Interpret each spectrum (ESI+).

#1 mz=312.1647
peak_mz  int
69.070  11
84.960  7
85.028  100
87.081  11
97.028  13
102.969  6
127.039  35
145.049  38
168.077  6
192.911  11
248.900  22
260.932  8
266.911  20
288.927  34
C12H26NO8+; most likely C12H22O8 as [M+NH4]+. No structure assigned. Retention time: 92 s.
Peaks:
  145.049 C6H9O4+
  127.039 C6H7O3+
  97.028 C5H5O2+
  87.081 C5H11O+
  85.028 C4H5O2+
  69.070 C5H9+

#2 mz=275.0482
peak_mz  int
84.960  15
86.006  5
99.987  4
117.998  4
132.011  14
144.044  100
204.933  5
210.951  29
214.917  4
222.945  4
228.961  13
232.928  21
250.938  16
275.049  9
Ranked ion formulas (unconfirmed): C13H11N2O3S+ 0.23. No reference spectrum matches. Retention time: 241 s.

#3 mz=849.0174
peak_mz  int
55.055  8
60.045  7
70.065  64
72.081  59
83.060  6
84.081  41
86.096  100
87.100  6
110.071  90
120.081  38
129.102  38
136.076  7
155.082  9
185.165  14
Small ions: 155.082 C7H11N2O2+, 136.076 C8H10NO+, 129.102 C6H13N2O+, 120.081 C8H10N+, 110.071 C5H8N3+, 86.096 C5H12N+, 84.081 C5H10N+, 83.060 C4H7N2+, 72.081 C4H10N+, 70.065 C4H8N+, 60.045 C2H6NO+, 55.055 C4H7+. Commonly read as 120.081 (phenylalanine immonium), 110.071 (histidine immonium), 86.096 (leucine or isoleucine immonium), though other structures fit. No formula scored well. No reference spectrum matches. Retention time: 258 s.

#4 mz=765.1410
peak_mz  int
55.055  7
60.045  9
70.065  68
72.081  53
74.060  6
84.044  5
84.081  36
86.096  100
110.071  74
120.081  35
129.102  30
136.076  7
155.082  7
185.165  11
Small ions: 155.082 C7H11N2O2+, 136.076 C8H10NO+, 129.102 C6H13N2O+, 120.081 C8H10N+, 110.071 C5H8N3+, 86.096 C5H12N+, 84.081 C5H10N+, 84.044 C4H6NO+, 74.060 C3H8NO+, 72.081 C4H10N+, 70.065 C4H8N+, 60.045 C2H6NO+, 55.055 C4H7+. Commonly read as 120.081 (phenylalanine immonium), 110.071 (histidine immonium), 86.096 (leucine or isoleucine immonium), though other structures fit. No formula scored well. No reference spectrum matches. Retention time: 261 s.

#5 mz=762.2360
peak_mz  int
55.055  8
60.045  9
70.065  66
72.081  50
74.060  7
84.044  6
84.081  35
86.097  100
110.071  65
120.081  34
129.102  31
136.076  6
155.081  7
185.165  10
Small ions: 155.081 C7H11N2O2+, 136.076 C8H10NO+, 129.102 C6H13N2O+, 120.081 C8H10N+, 110.071 C5H8N3+, 86.097 C5H12N+, 84.081 C5H10N+, 84.044 C4H6NO+, 74.060 C3H8NO+, 72.081 C4H10N+, 70.065 C4H8N+, 60.045 C2H6NO+, 55.055 C4H7+. Commonly read as 120.081 (phenylalanine immonium), 110.071 (histidine immonium), 86.097 (leucine or isoleucine immonium), though other structures fit. No formula scored well. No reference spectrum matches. Retention time: 262 s.

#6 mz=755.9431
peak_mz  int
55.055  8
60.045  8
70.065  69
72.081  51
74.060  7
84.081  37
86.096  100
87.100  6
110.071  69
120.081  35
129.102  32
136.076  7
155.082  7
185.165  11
Small ions: 155.082 C7H11N2O2+, 136.076 C8H10NO+, 129.102 C6H13N2O+, 120.081 C8H10N+, 110.071 C5H8N3+, 86.096 C5H12N+, 84.081 C5H10N+, 74.060 C3H8NO+, 72.081 C4H10N+, 70.065 C4H8N+, 60.045 C2H6NO+, 55.055 C4H7+. Commonly read as 120.081 (phenylalanine immonium), 110.071 (histidine immonium), 86.096 (leucine or isoleucine immonium), though other structures fit. No formula scored well. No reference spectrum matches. Retention time: 263 s.

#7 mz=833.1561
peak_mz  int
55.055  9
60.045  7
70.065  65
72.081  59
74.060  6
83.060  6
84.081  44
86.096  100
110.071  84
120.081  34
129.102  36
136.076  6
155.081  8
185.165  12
Small ions: 155.081 C7H11N2O2+, 136.076 C8H10NO+, 129.102 C6H13N2O+, 120.081 C8H10N+, 110.071 C5H8N3+, 86.096 C5H12N+, 84.081 C5H10N+, 83.060 C4H7N2+, 74.060 C3H8NO+, 72.081 C4H10N+, 70.065 C4H8N+, 60.045 C2H6NO+, 55.055 C4H7+. Commonly read as 120.081 (phenylalanine immonium), 110.071 (histidine immonium), 86.096 (leucine or isoleucine immonium), though other structures fit. No formula scored well. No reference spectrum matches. Retention time: 263 s.

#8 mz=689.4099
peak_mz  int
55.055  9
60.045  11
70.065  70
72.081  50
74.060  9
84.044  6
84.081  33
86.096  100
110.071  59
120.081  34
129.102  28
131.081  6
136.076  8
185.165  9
Small ions: 136.076 C8H10NO+, 131.081 C5H11N2O2+, 129.102 C6H13N2O+, 120.081 C8H10N+, 110.071 C5H8N3+, 86.096 C5H12N+, 84.081 C5H10N+, 84.044 C4H6NO+, 74.060 C3H8NO+, 72.081 C4H10N+, 70.065 C4H8N+, 60.045 C2H6NO+, 55.055 C4H7+. Commonly read as 120.081 (phenylalanine immonium), 110.071 (histidine immonium), 86.096 (leucine or isoleucine immonium), though other structures fit. No formula scored well. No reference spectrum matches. Retention time: 264 s.

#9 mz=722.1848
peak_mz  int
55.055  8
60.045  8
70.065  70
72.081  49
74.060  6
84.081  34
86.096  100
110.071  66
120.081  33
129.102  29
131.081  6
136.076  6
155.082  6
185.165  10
Small ions: 155.082 C7H11N2O2+, 136.076 C8H10NO+, 131.081 C5H11N2O2+, 129.102 C6H13N2O+, 120.081 C8H10N+, 110.071 C5H8N3+, 86.096 C5H12N+, 84.081 C5H10N+, 74.060 C3H8NO+, 72.081 C4H10N+, 70.065 C4H8N+, 60.045 C2H6NO+, 55.055 C4H7+. Commonly read as 120.081 (phenylalanine immonium), 110.071 (histidine immonium), 86.096 (leucine or isoleucine immonium), though other structures fit. Ranked ion formulas (unconfirmed): C22H36N5O22+ 0.13. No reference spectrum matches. Retention time: 264 s.

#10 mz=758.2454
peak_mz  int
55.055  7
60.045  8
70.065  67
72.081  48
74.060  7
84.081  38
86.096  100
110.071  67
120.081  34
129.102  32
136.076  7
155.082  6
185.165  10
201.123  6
Small ions: 155.082 C7H11N2O2+, 136.076 C8H10NO+, 129.102 C6H13N2O+, 120.081 C8H10N+, 110.071 C5H8N3+, 86.096 C5H12N+, 84.081 C5H10N+, 74.060 C3H8NO+, 72.081 C4H10N+, 70.065 C4H8N+, 60.045 C2H6NO+, 55.055 C4H7+. Commonly read as 120.081 (phenylalanine immonium), 110.071 (histidine immonium), 84.081 (lysine or pipecolate immonium), though other structures fit. Ranked ion formulas (unconfirmed): C28H44N3O21+ 0.22. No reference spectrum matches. Retention time: 265 s.

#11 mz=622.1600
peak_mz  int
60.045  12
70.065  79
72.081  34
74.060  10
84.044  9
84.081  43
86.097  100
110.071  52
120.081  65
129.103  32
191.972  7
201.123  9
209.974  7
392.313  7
Small ions: 129.103 C6H13N2O+, 120.081 C8H10N+, 110.071 C5H8N3+, 86.097 C5H12N+, 84.081 C5H10N+, 84.044 C4H6NO+, 74.060 C3H8NO+, 72.081 C4H10N+, 70.065 C4H8N+, 60.045 C2H6NO+. Commonly read as 120.081 (phenylalanine immonium), 110.071 (histidine immonium), 86.097 (leucine or isoleucine immonium), though other structures fit. No formula scored well. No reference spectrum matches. Retention time: 265 s.

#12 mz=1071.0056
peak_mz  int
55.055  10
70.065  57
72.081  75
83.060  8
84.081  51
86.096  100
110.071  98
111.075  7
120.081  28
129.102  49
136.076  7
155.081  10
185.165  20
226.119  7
Small ions: 155.081 C7H11N2O2+, 136.076 C8H10NO+, 129.102 C6H13N2O+, 120.081 C8H10N+, 110.071 C5H8N3+, 86.096 C5H12N+, 84.081 C5H10N+, 83.060 C4H7N2+, 72.081 C4H10N+, 70.065 C4H8N+, 55.055 C4H7+. Commonly read as 120.081 (phenylalanine immonium), 110.071 (histidine immonium), 86.096 (leucine or isoleucine immonium), though other structures fit. No formula scored well. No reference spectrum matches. Retention time: 266 s.

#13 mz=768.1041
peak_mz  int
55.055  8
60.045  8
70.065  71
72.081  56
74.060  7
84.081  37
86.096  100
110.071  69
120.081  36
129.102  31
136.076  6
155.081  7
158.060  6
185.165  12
Small ions: 155.081 C7H11N2O2+, 136.076 C8H10NO+, 129.102 C6H13N2O+, 120.081 C8H10N+, 110.071 C5H8N3+, 86.096 C5H12N+, 84.081 C5H10N+, 74.060 C3H8NO+, 72.081 C4H10N+, 70.065 C4H8N+, 60.045 C2H6NO+, 55.055 C4H7+. Commonly read as 120.081 (phenylalanine immonium), 110.071 (histidine immonium), 86.096 (leucine or isoleucine immonium), though other structures fit. No formula scored well. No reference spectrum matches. Retention time: 267 s.

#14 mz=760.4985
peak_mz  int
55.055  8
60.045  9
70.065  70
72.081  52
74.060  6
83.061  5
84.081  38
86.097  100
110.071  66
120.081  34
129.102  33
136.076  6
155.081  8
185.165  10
Small ions: 155.081 C7H11N2O2+, 136.076 C8H10NO+, 129.102 C6H13N2O+, 120.081 C8H10N+, 110.071 C5H8N3+, 86.097 C5H12N+, 84.081 C5H10N+, 83.061 C4H7N2+, 74.060 C3H8NO+, 72.081 C4H10N+, 70.065 C4H8N+, 60.045 C2H6NO+, 55.055 C4H7+. Commonly read as 120.081 (phenylalanine immonium), 110.071 (histidine immonium), 84.081 (lysine or pipecolate immonium), though other structures fit. No formula scored well. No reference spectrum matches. Retention time: 269 s.

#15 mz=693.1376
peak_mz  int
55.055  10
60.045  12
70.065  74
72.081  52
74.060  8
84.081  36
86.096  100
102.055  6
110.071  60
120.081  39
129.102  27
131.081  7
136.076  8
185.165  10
Small ions: 136.076 C8H10NO+, 131.081 C5H11N2O2+, 129.102 C6H13N2O+, 120.081 C8H10N+, 110.071 C5H8N3+, 102.055 C4H8NO2+, 86.096 C5H12N+, 84.081 C5H10N+, 74.060 C3H8NO+, 72.081 C4H10N+, 70.065 C4H8N+, 60.045 C2H6NO+, 55.055 C4H7+. Commonly read as 120.081 (phenylalanine immonium), 110.071 (histidine immonium), 86.096 (leucine or isoleucine immonium), though other structures fit. No formula scored well. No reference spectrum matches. Retention time: 271 s.

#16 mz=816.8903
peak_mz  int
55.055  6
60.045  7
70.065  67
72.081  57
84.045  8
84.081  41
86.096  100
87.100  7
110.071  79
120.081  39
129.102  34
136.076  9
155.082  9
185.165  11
Small ions: 155.082 C7H11N2O2+, 136.076 C8H10NO+, 129.102 C6H13N2O+, 120.081 C8H10N+, 110.071 C5H8N3+, 86.096 C5H12N+, 84.081 C5H10N+, 84.045 C4H6NO+, 72.081 C4H10N+, 70.065 C4H8N+, 60.045 C2H6NO+, 55.055 C4H7+. Commonly read as 120.081 (phenylalanine immonium), 110.071 (histidine immonium), 86.096 (leucine or isoleucine immonium), though other structures fit. No formula scored well. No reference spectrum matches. Retention time: 273 s.

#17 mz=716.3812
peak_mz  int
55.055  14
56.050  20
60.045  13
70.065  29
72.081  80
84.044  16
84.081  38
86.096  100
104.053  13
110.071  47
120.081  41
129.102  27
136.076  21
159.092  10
Small ions: 159.092 C10H11N2+, 136.076 C8H10NO+, 129.102 C6H13N2O+, 120.081 C8H10N+, 110.071 C5H8N3+, 86.096 C5H12N+, 84.081 C5H10N+, 84.044 C4H6NO+, 72.081 C4H10N+, 70.065 C4H8N+, 60.045 C2H6NO+, 56.050 C3H6N+, 55.055 C4H7+. Commonly read as 136.076 (tyrosine immonium), 120.081 (phenylalanine immonium), 110.071 (histidine immonium), though other structures fit. No formula scored well. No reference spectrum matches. Retention time: 275 s.

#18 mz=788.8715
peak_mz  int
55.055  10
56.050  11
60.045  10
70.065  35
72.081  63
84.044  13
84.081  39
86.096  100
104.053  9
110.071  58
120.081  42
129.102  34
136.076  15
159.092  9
Small ions: 159.092 C10H11N2+, 136.076 C8H10NO+, 129.102 C6H13N2O+, 120.081 C8H10N+, 110.071 C5H8N3+, 86.096 C5H12N+, 84.081 C5H10N+, 84.044 C4H6NO+, 72.081 C4H10N+, 70.065 C4H8N+, 60.045 C2H6NO+, 56.050 C3H6N+, 55.055 C4H7+. Commonly read as 136.076 (tyrosine immonium), 120.081 (phenylalanine immonium), 110.071 (histidine immonium), though other structures fit. No formula scored well. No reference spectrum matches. Retention time: 275 s.

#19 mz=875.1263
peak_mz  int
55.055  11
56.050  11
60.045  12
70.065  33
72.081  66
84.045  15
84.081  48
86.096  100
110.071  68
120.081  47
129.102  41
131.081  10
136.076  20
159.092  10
Small ions: 159.092 C10H11N2+, 136.076 C8H10NO+, 131.081 C5H11N2O2+, 129.102 C6H13N2O+, 120.081 C8H10N+, 110.071 C5H8N3+, 86.096 C5H12N+, 84.081 C5H10N+, 84.045 C4H6NO+, 72.081 C4H10N+, 70.065 C4H8N+, 60.045 C2H6NO+, 56.050 C3H6N+, 55.055 C4H7+. Commonly read as 136.076 (tyrosine immonium), 120.081 (phenylalanine immonium), 110.071 (histidine immonium), though other structures fit. No formula scored well. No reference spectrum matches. Retention time: 277 s.

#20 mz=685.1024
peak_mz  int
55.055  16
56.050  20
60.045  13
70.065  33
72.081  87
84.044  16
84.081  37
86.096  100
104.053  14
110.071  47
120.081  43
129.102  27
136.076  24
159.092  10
Small ions: 159.092 C10H11N2+, 136.076 C8H10NO+, 129.102 C6H13N2O+, 120.081 C8H10N+, 110.071 C5H8N3+, 86.096 C5H12N+, 84.081 C5H10N+, 84.044 C4H6NO+, 72.081 C4H10N+, 70.065 C4H8N+, 60.045 C2H6NO+, 56.050 C3H6N+, 55.055 C4H7+. Commonly read as 136.076 (tyrosine immonium), 120.081 (phenylalanine immonium), 110.071 (histidine immonium), though other structures fit. No formula scored well. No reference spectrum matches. Retention time: 278 s.

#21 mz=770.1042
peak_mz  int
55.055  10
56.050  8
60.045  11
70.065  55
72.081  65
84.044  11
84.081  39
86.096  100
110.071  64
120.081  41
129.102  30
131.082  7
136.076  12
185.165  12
Small ions: 136.076 C8H10NO+, 131.082 C5H11N2O2+, 129.102 C6H13N2O+, 120.081 C8H10N+, 110.071 C5H8N3+, 86.096 C5H12N+, 84.081 C5H10N+, 84.044 C4H6NO+, 72.081 C4H10N+, 70.065 C4H8N+, 60.045 C2H6NO+, 56.050 C3H6N+, 55.055 C4H7+. Commonly read as 120.081 (phenylalanine immonium), 110.071 (histidine immonium), 86.096 (leucine or isoleucine immonium), though other structures fit. No formula scored well. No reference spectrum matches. Retention time: 279 s.

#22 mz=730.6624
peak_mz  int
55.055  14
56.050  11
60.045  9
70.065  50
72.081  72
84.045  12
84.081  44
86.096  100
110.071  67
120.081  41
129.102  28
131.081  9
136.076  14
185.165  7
Small ions: 136.076 C8H10NO+, 131.081 C5H11N2O2+, 129.102 C6H13N2O+, 120.081 C8H10N+, 110.071 C5H8N3+, 86.096 C5H12N+, 84.081 C5H10N+, 84.045 C4H6NO+, 72.081 C4H10N+, 70.065 C4H8N+, 60.045 C2H6NO+, 56.050 C3H6N+, 55.055 C4H7+. Commonly read as 120.081 (phenylalanine immonium), 110.071 (histidine immonium), 84.081 (lysine or pipecolate immonium), though other structures fit. No formula scored well. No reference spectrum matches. Retention time: 281 s.

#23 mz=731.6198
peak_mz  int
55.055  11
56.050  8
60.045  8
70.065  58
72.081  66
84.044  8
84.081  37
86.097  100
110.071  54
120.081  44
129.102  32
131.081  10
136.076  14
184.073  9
Small ions: 136.076 C8H10NO+, 131.081 C5H11N2O2+, 129.102 C6H13N2O+, 120.081 C8H10N+, 110.071 C5H8N3+, 86.097 C5H12N+, 84.081 C5H10N+, 84.044 C4H6NO+, 72.081 C4H10N+, 70.065 C4H8N+, 60.045 C2H6NO+, 56.050 C3H6N+, 55.055 C4H7+. Commonly read as 120.081 (phenylalanine immonium), 110.071 (histidine immonium), 84.081 (lysine or pipecolate immonium), though other structures fit. No formula scored well. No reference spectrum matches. Retention time: 284 s.

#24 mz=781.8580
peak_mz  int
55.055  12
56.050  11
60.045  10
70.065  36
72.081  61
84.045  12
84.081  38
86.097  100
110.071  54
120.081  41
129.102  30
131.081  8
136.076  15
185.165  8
Small ions: 136.076 C8H10NO+, 131.081 C5H11N2O2+, 129.102 C6H13N2O+, 120.081 C8H10N+, 110.071 C5H8N3+, 86.097 C5H12N+, 84.081 C5H10N+, 84.045 C4H6NO+, 72.081 C4H10N+, 70.065 C4H8N+, 60.045 C2H6NO+, 56.050 C3H6N+, 55.055 C4H7+. Commonly read as 136.076 (tyrosine immonium), 120.081 (phenylalanine immonium), 110.071 (histidine immonium), though other structures fit. No formula scored well. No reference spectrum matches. Retention time: 285 s.

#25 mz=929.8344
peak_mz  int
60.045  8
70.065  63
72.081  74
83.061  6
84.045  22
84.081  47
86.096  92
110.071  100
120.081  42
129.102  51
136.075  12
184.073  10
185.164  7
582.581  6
Small ions: 136.075 C8H10NO+, 129.102 C6H13N2O+, 120.081 C8H10N+, 110.071 C5H8N3+, 86.096 C5H12N+, 84.081 C5H10N+, 84.045 C4H6NO+, 83.061 C4H7N2+, 72.081 C4H10N+, 70.065 C4H8N+, 60.045 C2H6NO+. Commonly read as 120.081 (phenylalanine immonium), 110.071 (histidine immonium), 84.081 (lysine or pipecolate immonium), though other structures fit. No formula scored well. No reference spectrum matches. Retention time: 304 s.

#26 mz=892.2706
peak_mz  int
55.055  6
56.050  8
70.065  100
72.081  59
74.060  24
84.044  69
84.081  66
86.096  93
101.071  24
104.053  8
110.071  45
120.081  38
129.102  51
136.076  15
Small ions: 136.076 C8H10NO+, 129.102 C6H13N2O+, 120.081 C8H10N+, 110.071 C5H8N3+, 101.071 C4H9N2O+, 86.096 C5H12N+, 84.081 C5H10N+, 84.044 C4H6NO+, 74.060 C3H8NO+, 72.081 C4H10N+, 70.065 C4H8N+, 56.050 C3H6N+, 55.055 C4H7+. Commonly read as 136.076 (tyrosine immonium), 120.081 (phenylalanine immonium), 110.071 (histidine immonium), though other structures fit. No formula scored well. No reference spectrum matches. Retention time: 320 s.

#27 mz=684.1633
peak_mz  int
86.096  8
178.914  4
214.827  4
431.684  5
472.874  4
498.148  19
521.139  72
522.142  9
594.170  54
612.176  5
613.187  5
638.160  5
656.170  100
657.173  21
Losses from the precursor: CO to 656.170. Small ions: 86.096 C5H12N+. Ranked ion formulas (unconfirmed): C22H38NO21S+ 0.15. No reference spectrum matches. Retention time: 330 s.

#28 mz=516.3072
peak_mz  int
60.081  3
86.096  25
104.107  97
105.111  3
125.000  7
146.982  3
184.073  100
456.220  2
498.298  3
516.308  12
A weak lead: LPC 18:4, C26H46NO7P, [M+H]+. Retention time: 332 s.
Peaks:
  516.308 precursor
  184.073 C5H15NO4P+
  125.000 C2H6O4P+
  104.107 C5H14NO+
  86.096 C5H12N+
